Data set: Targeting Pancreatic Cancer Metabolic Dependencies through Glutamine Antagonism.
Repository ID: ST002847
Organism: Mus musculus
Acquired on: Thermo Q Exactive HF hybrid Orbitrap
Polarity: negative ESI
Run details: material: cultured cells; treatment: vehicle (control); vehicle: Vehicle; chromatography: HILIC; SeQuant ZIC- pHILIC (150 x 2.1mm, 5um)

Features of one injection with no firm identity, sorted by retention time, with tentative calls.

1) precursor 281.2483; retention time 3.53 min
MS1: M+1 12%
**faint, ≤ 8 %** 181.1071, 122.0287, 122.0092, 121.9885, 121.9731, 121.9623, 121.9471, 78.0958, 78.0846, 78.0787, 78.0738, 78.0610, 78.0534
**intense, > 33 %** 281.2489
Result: Ion formula probably C18H33O2-.

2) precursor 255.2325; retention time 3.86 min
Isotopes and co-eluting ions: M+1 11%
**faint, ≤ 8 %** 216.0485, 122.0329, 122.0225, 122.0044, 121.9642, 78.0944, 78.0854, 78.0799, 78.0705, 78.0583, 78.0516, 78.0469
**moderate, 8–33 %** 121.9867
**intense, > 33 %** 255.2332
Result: Ion formula probably C16H31O2-.

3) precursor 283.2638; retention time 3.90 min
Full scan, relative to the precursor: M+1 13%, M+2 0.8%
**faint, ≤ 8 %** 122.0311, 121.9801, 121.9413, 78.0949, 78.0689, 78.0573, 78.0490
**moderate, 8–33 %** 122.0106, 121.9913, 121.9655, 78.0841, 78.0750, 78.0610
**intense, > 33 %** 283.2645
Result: Ion formula probably C18H35O2-.

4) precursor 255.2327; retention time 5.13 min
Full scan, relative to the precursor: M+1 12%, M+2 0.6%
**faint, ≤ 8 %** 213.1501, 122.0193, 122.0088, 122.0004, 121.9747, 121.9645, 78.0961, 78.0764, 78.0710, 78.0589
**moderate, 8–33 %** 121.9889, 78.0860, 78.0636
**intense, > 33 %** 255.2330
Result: Ion formula probably C16H31O2-. A better scan would help confirm this.

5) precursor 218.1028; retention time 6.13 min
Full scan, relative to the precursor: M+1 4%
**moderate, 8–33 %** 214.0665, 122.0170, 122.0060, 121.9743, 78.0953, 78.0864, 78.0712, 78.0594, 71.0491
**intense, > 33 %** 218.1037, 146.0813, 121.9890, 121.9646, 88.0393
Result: Ion formula C9H16NO5-; adduct and structure open. A better scan would help confirm this. Some main peaks are unassigned, so the spectrum may be mixed.

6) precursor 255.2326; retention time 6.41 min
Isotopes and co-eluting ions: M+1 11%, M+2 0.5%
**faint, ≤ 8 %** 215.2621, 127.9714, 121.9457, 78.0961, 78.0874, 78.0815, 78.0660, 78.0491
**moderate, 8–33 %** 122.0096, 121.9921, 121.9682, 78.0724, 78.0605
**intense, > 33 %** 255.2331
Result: Ion formula probably C16H31O2-.

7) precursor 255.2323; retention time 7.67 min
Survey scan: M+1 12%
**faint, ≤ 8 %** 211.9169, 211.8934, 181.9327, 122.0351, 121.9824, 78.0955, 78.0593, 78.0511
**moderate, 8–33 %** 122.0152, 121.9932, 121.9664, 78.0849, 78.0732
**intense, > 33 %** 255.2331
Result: Ion formula probably C16H31O2-. A better scan would help confirm this.

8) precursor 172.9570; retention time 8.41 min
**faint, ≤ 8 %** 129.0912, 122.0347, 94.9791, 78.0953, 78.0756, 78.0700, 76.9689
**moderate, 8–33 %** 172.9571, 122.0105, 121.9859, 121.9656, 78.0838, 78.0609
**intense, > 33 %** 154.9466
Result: Likely inorganic or metal-containing ion.

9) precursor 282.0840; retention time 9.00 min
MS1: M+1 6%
**faint, ≤ 8 %** 126.0301, 122.0072, 121.9617, 108.0190, 107.0357, 78.0953, 78.0854, 78.0803, 78.0696, 78.0624
**moderate, 8–33 %** 133.0146 [C4H5O5-], 121.9871
**intense, > 33 %** 282.0847 [C10H12N5O5- (precursor)], 150.0413 [C4H8NO5-]
Result: Likely formula C10H13N5O5 ([M-H]-, ion C10H12N5O5-). A better scan would help confirm this.
Possible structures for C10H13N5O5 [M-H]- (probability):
25% Guanosine, Nc1nc2c(ncn2C2OC(CO)C(O)C2O)c(=O)[nH]1
7% Nc1nc2c(cnn2C2OC(CO)C(O)C2O)c(=O)[nH]1
7% Crotonoside, Nc1nc(O)nc2c1ncn2C1OC(CO)C(O)C1O
5% Nc1nc2c(ncn2CC2OC(O)C(O)C2O)c(=O)[nH]1
5% Nc1nc2nn(C3OC(CO)C(O)C3O)cc2c(=O)[nH]1
51% something else

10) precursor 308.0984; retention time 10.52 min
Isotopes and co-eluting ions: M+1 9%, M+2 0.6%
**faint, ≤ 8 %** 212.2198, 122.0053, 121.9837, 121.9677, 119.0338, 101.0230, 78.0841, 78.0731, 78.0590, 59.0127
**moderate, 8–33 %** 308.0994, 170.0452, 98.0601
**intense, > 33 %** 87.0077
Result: Ion formula C11H18NO9-; adduct and structure open. A better scan would help confirm this.

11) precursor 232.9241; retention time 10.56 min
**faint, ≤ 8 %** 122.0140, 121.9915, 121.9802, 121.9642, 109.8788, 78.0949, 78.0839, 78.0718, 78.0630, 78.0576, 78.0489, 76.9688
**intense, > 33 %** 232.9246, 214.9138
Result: Likely inorganic or metal-containing ion. A better scan would help confirm this.

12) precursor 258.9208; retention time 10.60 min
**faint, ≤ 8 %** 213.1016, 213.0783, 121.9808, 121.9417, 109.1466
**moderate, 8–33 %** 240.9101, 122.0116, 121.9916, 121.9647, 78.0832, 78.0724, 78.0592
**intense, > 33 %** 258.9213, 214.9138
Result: Likely inorganic or metal-containing ion. A better scan would help confirm this.

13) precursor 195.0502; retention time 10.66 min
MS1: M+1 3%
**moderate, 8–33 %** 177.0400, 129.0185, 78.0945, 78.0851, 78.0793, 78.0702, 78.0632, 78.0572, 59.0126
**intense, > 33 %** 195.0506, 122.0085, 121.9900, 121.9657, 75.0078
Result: Ion formula C6H11O7-; adduct and structure open. A better scan would help confirm this. Some main peaks are unassigned, so the spectrum may be mixed.

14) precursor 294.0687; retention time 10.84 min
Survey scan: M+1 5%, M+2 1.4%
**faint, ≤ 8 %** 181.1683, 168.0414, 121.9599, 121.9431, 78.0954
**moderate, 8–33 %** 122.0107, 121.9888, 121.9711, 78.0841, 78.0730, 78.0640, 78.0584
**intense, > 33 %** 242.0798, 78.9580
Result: Ion formula probably C8H20ClNO6P-. What was isolated is the M+2 isotope of that ion.

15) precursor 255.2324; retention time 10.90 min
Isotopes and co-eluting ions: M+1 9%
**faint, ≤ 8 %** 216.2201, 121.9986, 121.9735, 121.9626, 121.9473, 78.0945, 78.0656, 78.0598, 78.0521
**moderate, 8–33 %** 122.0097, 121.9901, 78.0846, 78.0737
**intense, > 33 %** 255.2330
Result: Ion formula probably C16H31O2-.

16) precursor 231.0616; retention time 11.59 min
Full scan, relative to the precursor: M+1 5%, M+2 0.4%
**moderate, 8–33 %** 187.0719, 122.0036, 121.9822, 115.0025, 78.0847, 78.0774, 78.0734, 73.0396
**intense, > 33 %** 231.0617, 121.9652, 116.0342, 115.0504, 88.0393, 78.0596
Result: Ion formula probably C8H11N2O6-.

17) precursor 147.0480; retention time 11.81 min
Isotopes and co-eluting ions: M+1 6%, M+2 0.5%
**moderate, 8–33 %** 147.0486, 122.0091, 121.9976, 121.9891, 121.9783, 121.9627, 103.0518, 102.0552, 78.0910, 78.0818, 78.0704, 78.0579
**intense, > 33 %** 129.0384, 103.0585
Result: Neutral losses: H2O to 129.0384, CO2 to 103.0585. No confident formula. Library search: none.

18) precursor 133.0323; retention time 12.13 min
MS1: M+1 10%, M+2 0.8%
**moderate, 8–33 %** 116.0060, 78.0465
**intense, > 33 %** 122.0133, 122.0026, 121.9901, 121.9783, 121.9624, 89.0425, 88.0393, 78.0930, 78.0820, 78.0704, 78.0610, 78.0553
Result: Neutral losses: NH3 to 116.0060, CO2 to 89.0425. No confident formula. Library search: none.

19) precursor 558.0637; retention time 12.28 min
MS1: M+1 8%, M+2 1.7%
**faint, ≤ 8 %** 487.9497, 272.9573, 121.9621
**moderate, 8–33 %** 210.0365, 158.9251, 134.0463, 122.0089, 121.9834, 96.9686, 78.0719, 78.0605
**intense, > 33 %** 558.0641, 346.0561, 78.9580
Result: Ion formula C15H22N5O14P2-; adduct and structure open. A better scan would help confirm this.

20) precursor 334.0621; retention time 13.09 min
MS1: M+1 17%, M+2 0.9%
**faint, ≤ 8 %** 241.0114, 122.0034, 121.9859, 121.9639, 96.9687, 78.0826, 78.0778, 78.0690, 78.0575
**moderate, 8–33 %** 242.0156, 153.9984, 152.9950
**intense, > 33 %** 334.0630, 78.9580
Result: Reads as magnesium adduct ion (MgC17H14N2O2S-).

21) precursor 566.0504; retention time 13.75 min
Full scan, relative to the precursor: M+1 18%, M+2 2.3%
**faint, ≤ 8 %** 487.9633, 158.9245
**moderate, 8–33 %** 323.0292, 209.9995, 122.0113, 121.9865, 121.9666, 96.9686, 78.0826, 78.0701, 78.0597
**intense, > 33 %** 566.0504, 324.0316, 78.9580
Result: Ion formula C15H23N2O17P2-; adduct and structure open. What was isolated is the M+1 isotope of that ion.

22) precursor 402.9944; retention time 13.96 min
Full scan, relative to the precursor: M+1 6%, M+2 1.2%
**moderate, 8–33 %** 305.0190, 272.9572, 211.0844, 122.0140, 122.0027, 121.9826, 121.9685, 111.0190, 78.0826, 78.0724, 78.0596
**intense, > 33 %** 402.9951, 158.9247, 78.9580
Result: Tentatively Uridine 5'-diphosphate, O=c1ccn(C2OC(COP(=O)(O)OP(=O)(O)O)C(O)C2O)c(=O)[nH]1 (C9H14N2O12P2, [M-H]-).

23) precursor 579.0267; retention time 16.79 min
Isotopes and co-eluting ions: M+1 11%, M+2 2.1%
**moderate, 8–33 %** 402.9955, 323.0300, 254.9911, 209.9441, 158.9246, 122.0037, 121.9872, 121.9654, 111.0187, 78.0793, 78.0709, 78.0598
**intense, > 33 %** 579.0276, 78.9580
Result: Ion formula C15H21N2O18P2-; adduct and structure open. A better scan would help confirm this.

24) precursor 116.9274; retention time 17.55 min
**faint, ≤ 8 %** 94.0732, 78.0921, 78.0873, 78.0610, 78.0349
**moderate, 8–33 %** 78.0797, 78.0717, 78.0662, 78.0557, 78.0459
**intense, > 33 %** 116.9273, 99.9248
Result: Likely inorganic or metal-containing ion. A better scan would help confirm this.

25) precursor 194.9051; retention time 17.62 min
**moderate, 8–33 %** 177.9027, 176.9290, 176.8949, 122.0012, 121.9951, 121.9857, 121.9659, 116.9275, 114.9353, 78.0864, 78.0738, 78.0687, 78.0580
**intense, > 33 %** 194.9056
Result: Likely inorganic or metal-containing ion. A better scan would help confirm this.

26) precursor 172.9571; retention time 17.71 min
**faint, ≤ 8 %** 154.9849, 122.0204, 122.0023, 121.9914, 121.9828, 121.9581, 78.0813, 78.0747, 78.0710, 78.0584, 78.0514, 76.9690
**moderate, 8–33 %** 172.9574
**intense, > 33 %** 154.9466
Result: Likely inorganic or metal-containing ion.

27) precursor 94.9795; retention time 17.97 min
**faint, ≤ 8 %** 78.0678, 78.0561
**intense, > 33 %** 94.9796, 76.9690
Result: Likely inorganic or metal-containing ion.

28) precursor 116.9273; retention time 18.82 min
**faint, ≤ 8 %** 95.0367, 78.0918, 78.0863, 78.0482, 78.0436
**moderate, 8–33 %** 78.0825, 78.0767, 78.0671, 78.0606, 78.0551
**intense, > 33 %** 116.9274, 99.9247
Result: Likely inorganic or metal-containing ion. A better scan would help confirm this.

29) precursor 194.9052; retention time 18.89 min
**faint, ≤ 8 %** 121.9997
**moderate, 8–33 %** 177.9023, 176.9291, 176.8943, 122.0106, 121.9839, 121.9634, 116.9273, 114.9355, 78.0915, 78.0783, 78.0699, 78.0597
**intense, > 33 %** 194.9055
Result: Likely inorganic or metal-containing ion. A better scan would help confirm this.
